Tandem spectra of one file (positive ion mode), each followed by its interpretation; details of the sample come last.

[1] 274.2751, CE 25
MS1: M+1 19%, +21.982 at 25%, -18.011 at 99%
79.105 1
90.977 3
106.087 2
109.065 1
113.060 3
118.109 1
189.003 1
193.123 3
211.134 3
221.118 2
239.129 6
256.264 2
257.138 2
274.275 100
Ion formula probably C16H36NO2+. It comes off at 16.0 min.

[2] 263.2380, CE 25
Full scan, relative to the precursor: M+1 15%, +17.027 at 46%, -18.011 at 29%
80.949 20
81.071 24 C6H9+ loss of C12H22O
95.086 26 C7H11+ loss of C11H20O
107.086 10 C8H11+ loss of C10H20O
109.102 21 C8H13+ loss of C10H18O
121.102 13 C9H13+ loss of C9H18O
123.117 10 C9H15+ loss of C9H16O
133.102 15 C10H13+ loss of C8H18O
149.133 13 C11H17+ loss of C7H14O
161.134 14 C12H17+ loss of C6H14O
163.148 9
178.957 11
245.228 62 C18H29+ loss of H2O
263.238 100 precursor
A weak lead: FA 18:2, C18H32O2, [M+H-H2O]+. Confidence 0.67. It comes off at 16.0 min.

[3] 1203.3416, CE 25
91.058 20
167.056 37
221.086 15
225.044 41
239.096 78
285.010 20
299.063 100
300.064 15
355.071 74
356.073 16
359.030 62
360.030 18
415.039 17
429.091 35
Likely siloxane background ion. Confidence 0.95. It comes off at 16.0 min.

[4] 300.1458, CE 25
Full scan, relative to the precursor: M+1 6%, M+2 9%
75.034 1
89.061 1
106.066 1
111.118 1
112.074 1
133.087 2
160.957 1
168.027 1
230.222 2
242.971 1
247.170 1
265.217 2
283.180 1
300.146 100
Ion formula probably C14H22NO6+. The call may need more than this one scan. It comes off at 16.1 min.

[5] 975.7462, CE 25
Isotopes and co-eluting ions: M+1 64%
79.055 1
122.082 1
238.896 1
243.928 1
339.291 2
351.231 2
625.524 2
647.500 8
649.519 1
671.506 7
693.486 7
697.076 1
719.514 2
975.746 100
Ion formula C63H100NaO6+; adduct and structure open. A better scan would help confirm this. It comes off at 16.1 min.

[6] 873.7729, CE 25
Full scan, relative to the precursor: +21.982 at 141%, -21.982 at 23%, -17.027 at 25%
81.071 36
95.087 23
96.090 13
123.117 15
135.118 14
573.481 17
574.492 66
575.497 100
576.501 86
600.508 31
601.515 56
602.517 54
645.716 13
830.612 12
Ion formula probably C54H101N2O6+. This ion alone may not settle the call. It comes off at 16.1 min.

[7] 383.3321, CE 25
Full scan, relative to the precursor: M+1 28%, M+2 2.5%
81.071 4 C6H9+
95.086 1 C7H11+
107.050 1 C7H7O+
109.102 1 C8H13+
157.102 1 C12H13+
163.149 1 C12H19+
247.243 1 C18H31+ loss of C9H12O
365.322 1
383.332 100 precursor
Tentatively 3,5-cholestadien-7-one, CC(C)CCCC(C)C1CCC2C3C(=O)C=C4C=CCCC4(C)C3CCC12C (C27H42O, [M+H]+). Confidence 0.51. It comes off at 16.2 min.
Chance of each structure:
3,5-cholestadien-7-one, CC(C)CCCC(C)C1CCC2C3C(=O)C=C4C=CCCC4(C)C3CCC12C as [M+H]+ (0.51)
CC(C)CCCC(C)C1CCC2C3=CC=C4CC(=O)CCC4(C)C3CCC21C as [M+H]+ (0.13)
7-Oxocholesterol, CC(C)CCCC(C)C1CCC2C3C(=O)C=C4CC(O)CCC4(C)C3CCC12C as [M+H-H2O]+ (0.04)
CC(C)CCCC(C)C1CCC2C3C(C=O)=C4C=CCCC4(C)C3CCC12C as [M+H]+ (0.04)
something else (0.28)

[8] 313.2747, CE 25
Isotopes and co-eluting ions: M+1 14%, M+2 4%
81.071 19 C6H9+
83.086 16 C6H11+
85.102 11 C6H13+
95.086 24 C7H11+
97.102 15 C7H13+
109.102 18 C8H13+
111.117 10 C8H15+
123.117 15 C9H15+ loss of C10H22O3
217.196 13
235.206 13
271.227 54
277.217 9
295.227 11
313.275 100 precursor
Ion formula C19H37O3+; adduct and structure open. Possibly formed in the source. Confidence 0.99. It comes off at 16.2 min.

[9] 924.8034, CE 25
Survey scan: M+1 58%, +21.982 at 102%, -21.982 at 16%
81.071 52 C6H9+
83.086 30 C6H11+
95.086 39 C7H11+
97.102 28 C7H13+
109.102 85 C8H13+
123.117 21 C9H15+
173.118 29 C9H17O3+
467.375 100
491.375 19
493.389 38
509.387 29 C30H53O6+
577.519 97
578.513 21
748.653 29 C46H86NO6+ loss of C13H20
Ion formula probably C59H106NO6+. A better scan would help confirm this. Confidence 0.78. It comes off at 16.2 min.

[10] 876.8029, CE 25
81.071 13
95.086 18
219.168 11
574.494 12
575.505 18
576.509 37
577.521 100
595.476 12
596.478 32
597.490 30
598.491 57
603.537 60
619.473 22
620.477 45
Ion formula C55H106NO6+; adduct and structure open. The spectrum may be mixed. It comes off at 16.3 min.

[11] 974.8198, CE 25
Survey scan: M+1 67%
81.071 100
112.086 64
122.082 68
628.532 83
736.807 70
Ion formula probably C63H108NO6+. It comes off at 16.3 min.

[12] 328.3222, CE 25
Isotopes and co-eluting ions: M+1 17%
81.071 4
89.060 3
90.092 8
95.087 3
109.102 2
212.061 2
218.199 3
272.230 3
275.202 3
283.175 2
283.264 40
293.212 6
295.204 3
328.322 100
Ion formula probably C20H42NO2+. The call may need more than this one scan. It comes off at 16.3 min.

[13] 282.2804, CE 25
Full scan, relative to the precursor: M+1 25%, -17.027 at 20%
81.071 8 C6H9+
83.086 12 C6H11+ loss of C12H25NO
90.977 12
95.087 10 C7H11+ loss of C11H25NO
97.102 19 C7H13+ loss of C11H23NO
109.102 9 C8H13+ loss of C10H23NO
111.117 9 C8H15+ loss of C10H21NO
114.092 7 C6H12NO+ loss of C12H24
121.102 8 C9H13+ loss of C9H23NO
135.117 8 C10H15+ loss of C8H21NO
149.133 10 C11H17+ loss of C7H19NO
247.243 25
265.254 23 C18H33O+ loss of NH3
282.280 100 precursor
Ion formula C18H36NO+; adduct and structure open. Class: Fatty Acyls. Confidence 1.00. It comes off at 16.3 min.

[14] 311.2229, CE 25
81.071 51 C6H9+
83.087 24 C6H11+
95.086 55 C7H11+
109.102 29 C8H13+
121.102 32 C9H13+ loss of C9H18O4
123.117 25 C9H15+ loss of C9H16O4
135.118 31 C10H15+ loss of C8H16O4
141.128 24 C9H17O+ loss of C9H14O3
142.939 100
164.921 33
275.202 88 C18H27O2+ loss of 2 H2O
279.232 59
293.213 75 C18H29O3+ loss of H2O
311.223 33 precursor
Ion formula C18H31O4+; adduct and structure open. Confidence 0.93. The spectrum may be mixed. It comes off at 16.3 min.

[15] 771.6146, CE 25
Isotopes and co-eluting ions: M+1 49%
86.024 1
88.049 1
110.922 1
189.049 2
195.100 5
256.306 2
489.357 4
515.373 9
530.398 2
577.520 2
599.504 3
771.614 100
Ion formula probably C46H84NaO7+. It comes off at 16.3 min.

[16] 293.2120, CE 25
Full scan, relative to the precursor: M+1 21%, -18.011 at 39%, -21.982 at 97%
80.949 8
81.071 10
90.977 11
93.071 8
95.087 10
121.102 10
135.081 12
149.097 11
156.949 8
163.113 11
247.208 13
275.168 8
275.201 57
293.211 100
Neutral losses: CH2O2 to 247.208. By mass alone: 163.113 C11H15O+, 149.097 C10H13O+, 121.102 C9H13+, 95.087 C7H11+, 93.071 C7H9+, 81.071 C6H9+. It comes off at 16.4 min.

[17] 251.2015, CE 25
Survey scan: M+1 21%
81.071 19 C6H9+ loss of C10H18O2
93.071 15 C7H9+ loss of C9H18O2
95.087 26 C7H11+ loss of C9H16O2
107.086 17 C8H11+ loss of C8H16O2
109.102 16 C8H13+ loss of C8H14O2
121.102 23 C9H13+ loss of C7H14O2
123.117 12 C9H15+ loss of C7H12O2
133.102 15 C10H13+ loss of C6H14O2
135.081 13 C9H11O+ loss of C7H16O
135.117 15 C10H15+ loss of C6H12O2
215.180 32
233.191 28
241.988 20
251.201 100 precursor
Ion formula C16H27O2+; adduct and structure open. Confidence 1.00. It comes off at 16.4 min.

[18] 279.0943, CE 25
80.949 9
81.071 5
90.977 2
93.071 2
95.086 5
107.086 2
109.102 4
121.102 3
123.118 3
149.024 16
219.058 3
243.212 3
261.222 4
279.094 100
Ion formula probably C18H16OP+. A better scan would help confirm this. The spectrum may be mixed. It comes off at 16.4 min.

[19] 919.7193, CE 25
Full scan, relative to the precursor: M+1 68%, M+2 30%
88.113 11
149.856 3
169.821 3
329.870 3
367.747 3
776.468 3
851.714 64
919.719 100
Ion formula C57H100KO6+; adduct and structure open. This ion alone may not settle the call. It comes off at 16.5 min.

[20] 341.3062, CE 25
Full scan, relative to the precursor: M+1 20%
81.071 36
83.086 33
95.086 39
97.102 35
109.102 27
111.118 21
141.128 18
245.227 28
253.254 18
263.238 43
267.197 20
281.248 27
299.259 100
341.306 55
Likely formula C21H40O3 ([M+H]+, ion C21H41O3+). It comes off at 16.5 min.

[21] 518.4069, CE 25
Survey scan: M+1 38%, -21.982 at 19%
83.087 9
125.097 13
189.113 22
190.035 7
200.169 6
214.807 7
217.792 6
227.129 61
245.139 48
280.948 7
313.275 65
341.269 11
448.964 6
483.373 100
Ion formula probably C28H56NO7+. The call may need more than this one scan. It comes off at 16.5 min.

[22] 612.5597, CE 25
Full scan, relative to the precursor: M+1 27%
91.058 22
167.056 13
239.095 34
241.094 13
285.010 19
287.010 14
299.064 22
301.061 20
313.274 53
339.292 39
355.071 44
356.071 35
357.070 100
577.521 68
Ion formula C37H74NO5+; adduct and structure open. Some main peaks are unassigned, so the spectrum may be mixed. It comes off at 16.5 min.

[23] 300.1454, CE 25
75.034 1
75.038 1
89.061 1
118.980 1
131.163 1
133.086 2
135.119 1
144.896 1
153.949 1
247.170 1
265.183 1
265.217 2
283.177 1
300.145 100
Ion formula probably C14H22NO6+. The call may need more than this one scan. It comes off at 16.5 min.

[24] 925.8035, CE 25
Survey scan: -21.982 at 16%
81.071 68 C6H9+
95.086 79 C7H11+
109.102 46 C8H13+
121.102 38 C9H13+
578.525 60
579.528 75 C39H67N2O+
580.532 37
600.510 31
601.522 64
602.527 72
625.520 59 C36H69N2O6+
626.525 80
627.538 64
628.541 100
Ion formula probably C58H105N2O6+. This ion alone may not settle the call. Confidence 0.89. It comes off at 16.6 min.

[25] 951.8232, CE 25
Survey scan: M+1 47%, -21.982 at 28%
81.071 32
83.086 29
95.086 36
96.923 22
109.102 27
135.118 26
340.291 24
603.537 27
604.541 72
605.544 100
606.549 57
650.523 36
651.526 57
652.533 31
Ion formula C61H108NO6+; adduct and structure open. What was isolated is the M+1 isotope of that ion. Confidence 0.97. It comes off at 16.6 min.

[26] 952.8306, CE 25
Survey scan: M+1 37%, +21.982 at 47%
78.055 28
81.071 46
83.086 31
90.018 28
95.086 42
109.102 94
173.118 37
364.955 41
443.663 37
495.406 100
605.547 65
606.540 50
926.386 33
Ion formula probably C61H108NO6+. What was isolated is the M+2 isotope of that ion. It comes off at 16.6 min.

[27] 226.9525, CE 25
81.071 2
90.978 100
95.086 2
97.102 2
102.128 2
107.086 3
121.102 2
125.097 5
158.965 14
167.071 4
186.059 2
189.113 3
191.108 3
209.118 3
Probably not a sample metabolite as such: salt cluster ion, C3HO4F3Na3+. Confidence 0.97. The spectrum may be mixed. It comes off at 16.6 min.

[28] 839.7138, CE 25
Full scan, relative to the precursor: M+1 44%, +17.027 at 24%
110.920 1
209.920 1
209.942 1
229.803 1
451.748 1
537.491 3
559.472 2
561.490 3 C34H66NaO4+
575.507 2
583.474 6 C36H64NaO4+
597.490 5 C37H66NaO4+
618.532 1
743.326 1
839.713 100 precursor
Ion formula probably C52H96NaO6+. Class: Glycerolipids. Confidence 0.78. It comes off at 16.6 min.

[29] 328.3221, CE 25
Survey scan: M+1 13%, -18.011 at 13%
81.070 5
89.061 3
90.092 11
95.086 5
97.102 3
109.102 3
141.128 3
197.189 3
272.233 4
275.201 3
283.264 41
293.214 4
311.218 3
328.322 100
Ion formula probably C20H42NO2+. The call may need more than this one scan. It comes off at 16.7 min.

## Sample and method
Source: Mus musculus
Acquired on: Thermo Q Exactive Plus Orbitrap
Time: 16 weeks
Material: liver
Genotype: wild type
Treatment: normal diet
Method: positive mode, reversed phase C18
This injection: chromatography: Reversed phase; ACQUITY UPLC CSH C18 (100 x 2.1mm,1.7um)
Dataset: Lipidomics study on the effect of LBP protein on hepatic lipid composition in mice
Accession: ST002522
